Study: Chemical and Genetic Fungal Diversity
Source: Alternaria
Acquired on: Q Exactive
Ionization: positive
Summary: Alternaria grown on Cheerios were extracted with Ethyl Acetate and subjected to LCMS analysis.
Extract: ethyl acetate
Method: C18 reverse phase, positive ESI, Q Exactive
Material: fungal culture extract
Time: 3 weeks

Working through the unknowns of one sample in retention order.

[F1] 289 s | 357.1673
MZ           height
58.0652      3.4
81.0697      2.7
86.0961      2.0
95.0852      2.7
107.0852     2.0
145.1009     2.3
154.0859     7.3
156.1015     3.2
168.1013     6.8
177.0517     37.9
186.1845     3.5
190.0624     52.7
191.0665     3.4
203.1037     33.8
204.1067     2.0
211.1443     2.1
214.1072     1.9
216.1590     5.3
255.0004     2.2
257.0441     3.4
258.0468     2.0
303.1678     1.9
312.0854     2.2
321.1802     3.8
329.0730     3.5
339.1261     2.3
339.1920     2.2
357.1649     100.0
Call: Likely formula C19H26O5 ([M+Na]+, ion C19H26NaO5+). This scan alone may not settle the call.
Assigned peaks: m/z 81.0697 C6H9+; m/z 95.0852 C7H11+; m/z 145.1009 C11H13+; m/z 177.0517 C8H10NaO3+; m/z 190.0624 C11H10O3+•; m/z 203.1037 C11H16NaO2+; m/z 357.1649 C19H26NaO5+ precursor

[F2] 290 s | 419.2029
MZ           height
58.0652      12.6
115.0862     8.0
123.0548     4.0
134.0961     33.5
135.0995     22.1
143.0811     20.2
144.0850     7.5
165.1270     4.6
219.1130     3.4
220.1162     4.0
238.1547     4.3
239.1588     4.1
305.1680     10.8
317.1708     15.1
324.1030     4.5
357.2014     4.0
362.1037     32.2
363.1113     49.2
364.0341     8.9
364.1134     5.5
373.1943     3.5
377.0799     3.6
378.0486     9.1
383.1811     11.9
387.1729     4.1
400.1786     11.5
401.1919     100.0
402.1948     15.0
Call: Likely formula C21H32O7 ([M+Na]+, ion C21H32NaO7+).

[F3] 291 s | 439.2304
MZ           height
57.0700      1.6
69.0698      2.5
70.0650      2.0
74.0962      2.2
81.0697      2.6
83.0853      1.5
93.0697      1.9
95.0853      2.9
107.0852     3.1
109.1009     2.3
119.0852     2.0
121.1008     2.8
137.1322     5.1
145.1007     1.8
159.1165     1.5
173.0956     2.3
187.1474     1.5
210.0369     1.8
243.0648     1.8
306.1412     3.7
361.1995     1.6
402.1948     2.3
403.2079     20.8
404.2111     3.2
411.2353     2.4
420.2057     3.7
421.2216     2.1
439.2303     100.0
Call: Mass differences fit CO to 411.2353. Fragments with one fitting formula: 159.1165 C12H15+, 145.1007 C11H13+, 137.1322 C10H17+, 121.1008 C9H13+, 119.0852 C9H11+, 109.1009 C8H13+, 107.0852 C8H11+, 95.0853 C7H11+, 93.0697 C7H9+, 83.0853 C6H11+, 81.0697 C6H9+, 74.0962 C4H12N+, 70.0650 C4H8N+, 69.0698 C5H9+, 57.0700 C4H9+. No formula scored well. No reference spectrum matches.

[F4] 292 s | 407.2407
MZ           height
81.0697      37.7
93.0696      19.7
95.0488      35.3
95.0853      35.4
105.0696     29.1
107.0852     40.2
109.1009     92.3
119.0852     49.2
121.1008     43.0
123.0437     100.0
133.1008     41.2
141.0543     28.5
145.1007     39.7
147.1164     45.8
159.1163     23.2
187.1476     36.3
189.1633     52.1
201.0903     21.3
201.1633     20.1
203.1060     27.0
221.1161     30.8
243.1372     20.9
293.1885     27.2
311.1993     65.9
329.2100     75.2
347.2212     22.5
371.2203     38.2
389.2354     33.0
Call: Mass differences fit 2 H2O to 371.2203. Fragments with one fitting formula: 159.1163 C12H15+, 147.1164 C11H15+, 145.1007 C11H13+, 141.0543 C7H9O3+, 133.1008 C10H13+, 123.0437 C7H7O2+, 121.1008 C9H13+, 119.0852 C9H11+, 109.1009 C8H13+, 107.0852 C8H11+, 105.0696 C8H9+, 95.0853 C7H11+, 95.0488 C6H7O+, 93.0696 C7H9+, 81.0697 C6H9+. Candidate ion formulas, none certain: C23H35O6+ (score 0.40, explains 96%). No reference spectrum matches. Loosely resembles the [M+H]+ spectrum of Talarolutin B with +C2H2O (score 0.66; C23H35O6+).

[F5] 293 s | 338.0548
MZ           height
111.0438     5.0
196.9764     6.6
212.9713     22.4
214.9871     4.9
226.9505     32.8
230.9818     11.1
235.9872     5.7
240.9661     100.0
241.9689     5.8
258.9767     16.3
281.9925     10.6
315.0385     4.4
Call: Likely inorganic or metal-containing ion.

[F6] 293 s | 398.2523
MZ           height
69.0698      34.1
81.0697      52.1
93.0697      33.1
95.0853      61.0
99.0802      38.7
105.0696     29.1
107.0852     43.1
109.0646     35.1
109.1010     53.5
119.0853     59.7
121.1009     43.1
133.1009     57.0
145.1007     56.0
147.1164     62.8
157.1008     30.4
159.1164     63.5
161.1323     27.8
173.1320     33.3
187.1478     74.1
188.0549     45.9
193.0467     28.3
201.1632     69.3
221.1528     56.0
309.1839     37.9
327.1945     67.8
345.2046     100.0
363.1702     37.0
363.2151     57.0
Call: Best ion formula, uncertain: C21H36NO6+.
Assigned peaks: m/z 69.0698 C5H9+; m/z 81.0697 C6H9+; m/z 93.0697 C7H9+; m/z 95.0853 C7H11+; m/z 99.0802 C6H11O+; m/z 105.0696 C8H9+; m/z 107.0852 C8H11+; m/z 109.0646 C7H9O+; m/z 109.1010 C8H13+; m/z 119.0853 C9H11+; m/z 121.1009 C9H13+; m/z 133.1009 C10H13+; m/z 145.1007 C11H13+; m/z 147.1164 C11H15+; m/z 157.1008 C12H13+; m/z 159.1164 C12H15+; m/z 161.1323 C12H17+; m/z 173.1320 C13H17+; m/z 187.1478 C14H19+; m/z 188.0549 C7H10NO5+; m/z 201.1632 C15H21+; m/z 221.1528 C14H21O2+; m/z 309.1839 C21H25O2+; m/z 327.1945 C21H27O3+; m/z 345.2046 C21H29O4+; m/z 363.2151 C21H31O5+

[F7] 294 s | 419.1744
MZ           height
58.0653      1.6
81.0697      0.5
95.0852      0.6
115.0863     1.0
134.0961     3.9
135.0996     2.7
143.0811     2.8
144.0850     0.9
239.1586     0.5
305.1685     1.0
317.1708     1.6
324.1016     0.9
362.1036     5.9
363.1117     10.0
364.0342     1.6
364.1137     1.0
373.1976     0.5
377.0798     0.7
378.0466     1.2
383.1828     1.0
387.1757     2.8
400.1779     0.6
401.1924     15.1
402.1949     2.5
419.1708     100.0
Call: Mass differences fit C4H8 to 363.1117. Fragments with one fitting formula: 143.0811 C6H11N2O2+, 134.0961 C9H12N+, 115.0863 C5H11N2O+, 58.0653 C3H8N+. No formula scored well. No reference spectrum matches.

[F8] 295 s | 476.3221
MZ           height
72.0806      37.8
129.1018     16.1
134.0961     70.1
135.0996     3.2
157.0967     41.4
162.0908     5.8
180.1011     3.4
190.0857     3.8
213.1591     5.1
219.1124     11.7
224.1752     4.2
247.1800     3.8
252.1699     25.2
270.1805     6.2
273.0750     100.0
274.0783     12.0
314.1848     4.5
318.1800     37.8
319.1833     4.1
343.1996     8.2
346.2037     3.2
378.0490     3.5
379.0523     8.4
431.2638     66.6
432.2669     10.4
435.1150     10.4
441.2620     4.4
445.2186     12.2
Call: Mass differences fit C2H7N to 431.2638. Fragments with one fitting formula: 157.0967 C7H13N2O2+, 134.0961 C9H12N+, 129.1018 C6H13N2O+, 72.0806 C4H10N+. No formula scored well. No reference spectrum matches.

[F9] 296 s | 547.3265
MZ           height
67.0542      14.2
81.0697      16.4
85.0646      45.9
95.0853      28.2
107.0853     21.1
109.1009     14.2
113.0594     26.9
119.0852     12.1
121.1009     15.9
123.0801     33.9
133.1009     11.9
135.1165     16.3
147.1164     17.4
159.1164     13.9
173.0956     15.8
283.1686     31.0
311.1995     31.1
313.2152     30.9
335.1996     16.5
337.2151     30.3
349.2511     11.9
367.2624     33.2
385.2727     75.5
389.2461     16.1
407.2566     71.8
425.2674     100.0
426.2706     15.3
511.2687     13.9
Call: Likely formula C31H46O8 ([M+H]+, ion C31H47O8+). This scan alone may not settle the call.
Assigned peaks: m/z 67.0542 C5H7+; m/z 81.0697 C6H9+; m/z 85.0646 C5H9O+; m/z 95.0853 C7H11+; m/z 107.0853 C8H11+; m/z 109.1009 C8H13+; m/z 113.0594 C6H9O2+; m/z 119.0852 C9H11+; m/z 121.1009 C9H13+; m/z 123.0801 C8H11O+; m/z 133.1009 C10H13+; m/z 135.1165 C10H15+; m/z 147.1164 C11H15+; m/z 159.1164 C12H15+; m/z 173.0956 C12H13O+; m/z 283.1686 C19H23O2+; m/z 311.1995 C21H27O2+; m/z 313.2152 C21H29O2+; m/z 337.2151 C23H29O2+; m/z 349.2511 C25H33O+; m/z 367.2624 C25H35O2+; m/z 385.2727 C25H37O3+; m/z 425.2674 C27H37O4+

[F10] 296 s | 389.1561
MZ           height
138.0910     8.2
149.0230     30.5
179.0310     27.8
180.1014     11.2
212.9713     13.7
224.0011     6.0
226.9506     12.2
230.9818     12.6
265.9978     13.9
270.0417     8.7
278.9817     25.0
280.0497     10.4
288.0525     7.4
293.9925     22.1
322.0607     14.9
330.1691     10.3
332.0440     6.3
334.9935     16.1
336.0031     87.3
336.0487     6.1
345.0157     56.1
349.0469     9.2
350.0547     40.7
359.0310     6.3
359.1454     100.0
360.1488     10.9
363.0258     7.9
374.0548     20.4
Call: Best ion formula, uncertain: C19H26NaO7+. Some main peaks are unassigned, so the spectrum may be mixed.

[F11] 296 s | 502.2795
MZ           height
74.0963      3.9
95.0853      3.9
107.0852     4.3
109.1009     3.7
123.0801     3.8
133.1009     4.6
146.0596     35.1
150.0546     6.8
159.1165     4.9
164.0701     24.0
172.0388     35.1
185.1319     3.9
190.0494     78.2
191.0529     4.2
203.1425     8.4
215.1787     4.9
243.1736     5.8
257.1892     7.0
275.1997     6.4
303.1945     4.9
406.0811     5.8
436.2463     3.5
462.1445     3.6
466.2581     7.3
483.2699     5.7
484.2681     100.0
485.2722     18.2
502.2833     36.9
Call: Likely formula C28H39NO7 ([M+H]+, ion C28H40NO7+).
Assigned peaks: m/z 107.0852 C8H11+; m/z 133.1009 C10H13+; m/z 146.0596 C9H8NO+; m/z 150.0546 C8H8NO2+; m/z 159.1165 C12H15+; m/z 164.0701 C9H10NO2+; m/z 172.0388 C10H6NO2+; m/z 190.0494 C10H8NO3+; m/z 203.1425 C14H19O+; m/z 215.1787 C16H23+; m/z 243.1736 C17H23O+; m/z 257.1892 C18H25O+; m/z 275.1997 C18H27O2+; m/z 303.1945 C19H27O3+; m/z 466.2581 C28H36NO5+; m/z 484.2681 C28H38NO6+; m/z 502.2833 C28H40NO7+ precursor

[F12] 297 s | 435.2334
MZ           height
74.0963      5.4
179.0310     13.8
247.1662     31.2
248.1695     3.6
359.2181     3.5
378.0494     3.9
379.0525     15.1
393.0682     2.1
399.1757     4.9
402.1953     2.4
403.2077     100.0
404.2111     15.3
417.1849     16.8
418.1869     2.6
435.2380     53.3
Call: Mass differences fit CH4O to 403.2077. Fragments with one fitting formula: 74.0963 C4H12N+. No formula scored well. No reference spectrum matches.

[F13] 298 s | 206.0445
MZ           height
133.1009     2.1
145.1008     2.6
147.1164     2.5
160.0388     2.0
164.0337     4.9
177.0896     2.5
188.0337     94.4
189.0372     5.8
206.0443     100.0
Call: Best ion formula, uncertain: C10H8NO4+.
Assigned peaks: m/z 164.0337 C8H6NO3+; m/z 188.0337 C10H6NO3+; m/z 206.0443 C10H8NO4+ precursor

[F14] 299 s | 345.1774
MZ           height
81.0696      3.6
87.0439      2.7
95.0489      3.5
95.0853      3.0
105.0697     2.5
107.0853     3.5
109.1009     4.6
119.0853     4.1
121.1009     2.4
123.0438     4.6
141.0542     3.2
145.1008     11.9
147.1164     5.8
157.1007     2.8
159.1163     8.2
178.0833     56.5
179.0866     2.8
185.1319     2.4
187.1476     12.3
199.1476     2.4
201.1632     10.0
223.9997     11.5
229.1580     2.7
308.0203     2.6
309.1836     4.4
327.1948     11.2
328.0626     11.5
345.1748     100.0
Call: Fragments with one fitting formula: 159.1163 C12H15+, 147.1164 C11H15+, 145.1008 C11H13+, 141.0542 C7H9O3+, 123.0438 C7H7O2+, 119.0853 C9H11+, 109.1009 C8H13+, 107.0853 C8H11+, 95.0853 C7H11+, 95.0489 C6H7O+, 81.0696 C6H9+. No formula scored well. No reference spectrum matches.

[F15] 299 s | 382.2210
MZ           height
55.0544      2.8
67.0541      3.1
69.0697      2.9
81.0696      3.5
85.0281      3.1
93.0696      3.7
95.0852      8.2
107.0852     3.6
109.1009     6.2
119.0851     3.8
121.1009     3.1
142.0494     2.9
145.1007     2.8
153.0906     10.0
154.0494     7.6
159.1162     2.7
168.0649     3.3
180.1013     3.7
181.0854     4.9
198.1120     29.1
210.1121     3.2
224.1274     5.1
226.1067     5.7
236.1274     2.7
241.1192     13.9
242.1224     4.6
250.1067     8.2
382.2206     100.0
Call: Best ion formula, uncertain: C20H32NO6+. This scan alone may not settle the call.
Assigned peaks: m/z 55.0544 C4H7+; m/z 67.0541 C5H7+; m/z 69.0697 C5H9+; m/z 81.0696 C6H9+; m/z 85.0281 C4H5O2+; m/z 93.0696 C7H9+; m/z 95.0852 C7H11+; m/z 107.0852 C8H11+; m/z 109.1009 C8H13+; m/z 119.0851 C9H11+; m/z 121.1009 C9H13+; m/z 145.1007 C11H13+; m/z 153.0906 C9H13O2+; m/z 154.0494 C7H8NO3+; m/z 159.1162 C12H15+; m/z 168.0649 C8H10NO3+; m/z 180.1013 C10H14NO2+; m/z 181.0854 C10H13O3+; m/z 198.1120 C10H16NO3+; m/z 210.1121 C11H16NO3+; m/z 224.1274 C12H18NO3+; m/z 226.1067 C11H16NO4+; m/z 236.1274 C13H18NO3+; m/z 250.1067 C13H16NO4+; m/z 382.2206 C20H32NO6+ precursor

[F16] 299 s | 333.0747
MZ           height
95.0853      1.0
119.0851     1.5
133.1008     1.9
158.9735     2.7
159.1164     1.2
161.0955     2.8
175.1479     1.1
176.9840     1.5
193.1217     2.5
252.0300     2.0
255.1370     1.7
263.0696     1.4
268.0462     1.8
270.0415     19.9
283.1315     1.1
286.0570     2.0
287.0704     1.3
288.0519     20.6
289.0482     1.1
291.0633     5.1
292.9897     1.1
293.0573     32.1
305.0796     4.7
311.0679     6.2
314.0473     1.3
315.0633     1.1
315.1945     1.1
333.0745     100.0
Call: Best ion formula, uncertain: C20H13O5+. This scan alone may not settle the call.

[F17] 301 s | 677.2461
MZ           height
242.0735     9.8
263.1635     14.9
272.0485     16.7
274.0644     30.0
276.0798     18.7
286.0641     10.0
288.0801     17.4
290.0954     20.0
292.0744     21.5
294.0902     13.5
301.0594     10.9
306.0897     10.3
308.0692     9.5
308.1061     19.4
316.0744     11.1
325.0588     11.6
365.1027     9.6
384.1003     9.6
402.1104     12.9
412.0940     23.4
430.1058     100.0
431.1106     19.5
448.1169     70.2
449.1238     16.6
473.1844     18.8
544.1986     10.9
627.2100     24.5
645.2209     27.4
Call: Mass differences fit CH4O to 645.2209. No formula scored well. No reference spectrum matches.

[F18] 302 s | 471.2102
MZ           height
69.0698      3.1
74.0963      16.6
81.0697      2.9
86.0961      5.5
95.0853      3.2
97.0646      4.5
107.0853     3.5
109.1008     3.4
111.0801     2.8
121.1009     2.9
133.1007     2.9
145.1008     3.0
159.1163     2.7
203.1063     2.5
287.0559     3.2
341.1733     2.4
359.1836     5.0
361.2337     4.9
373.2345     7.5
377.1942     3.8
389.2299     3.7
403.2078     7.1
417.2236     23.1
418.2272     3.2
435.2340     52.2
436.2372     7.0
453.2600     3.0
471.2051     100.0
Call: Mass differences fit HCl to 435.2340, H3PO4 to 373.2345. Fragments with one fitting formula: 159.1163 C12H15+, 145.1008 C11H13+, 133.1007 C10H13+, 121.1009 C9H13+, 111.0801 C7H11O+, 109.1008 C8H13+, 107.0853 C8H11+, 97.0646 C6H9O+, 95.0853 C7H11+, 86.0961 C5H12N+, 81.0697 C6H9+, 74.0963 C4H12N+, 69.0698 C5H9+. No formula scored well. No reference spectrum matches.

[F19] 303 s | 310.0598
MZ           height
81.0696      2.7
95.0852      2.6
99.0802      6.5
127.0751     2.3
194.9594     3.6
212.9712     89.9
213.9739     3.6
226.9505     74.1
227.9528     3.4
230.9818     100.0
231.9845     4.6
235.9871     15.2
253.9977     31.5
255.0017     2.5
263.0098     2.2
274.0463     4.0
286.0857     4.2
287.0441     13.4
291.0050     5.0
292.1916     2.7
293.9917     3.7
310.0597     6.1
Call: Likely inorganic or metal-containing ion.
